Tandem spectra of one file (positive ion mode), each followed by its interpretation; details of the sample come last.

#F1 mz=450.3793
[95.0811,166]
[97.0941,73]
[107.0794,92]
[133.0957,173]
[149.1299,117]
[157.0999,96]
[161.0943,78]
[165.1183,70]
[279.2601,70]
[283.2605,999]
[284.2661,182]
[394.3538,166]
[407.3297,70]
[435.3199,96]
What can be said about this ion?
By mass alone: 157.0999 C12H13+. Formula: undetermined. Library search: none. Retention time: 8.9 min.

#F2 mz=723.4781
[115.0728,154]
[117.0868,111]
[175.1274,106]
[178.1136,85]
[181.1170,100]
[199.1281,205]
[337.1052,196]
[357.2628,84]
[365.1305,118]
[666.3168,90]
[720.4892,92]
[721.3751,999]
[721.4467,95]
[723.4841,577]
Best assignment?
Formula: undetermined. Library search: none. Retention time: 9.1 min.

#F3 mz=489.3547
[109.1031,115]
[123.0727,140]
[143.1032,188]
[151.1087,61] <C8H16NaO+>
[189.1145,57]
[206.0790,110]
[233.1132,999] <C12H18NaO3+>
[234.1157,58]
[249.0329,64]
[305.1306,63]
[362.1891,73]
[410.3317,87]
[487.3639,61]
[489.3593,165] <precursor>
Which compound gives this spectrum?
C28H50NaO5+; most likely C28H50O5 as [M+Na]+. No structure assigned. A better scan would help confirm this. Estimated probability 0.79. Retention time: 9.7 min.

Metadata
Organism or sample type: Homo sapiens
MS platform: maXis
Study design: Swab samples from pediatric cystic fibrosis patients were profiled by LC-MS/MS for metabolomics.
Clinical group: pediatric cystic fibrosis
Method: maXis LC-MS/MS
Study: Pediatric CF samples
Accession: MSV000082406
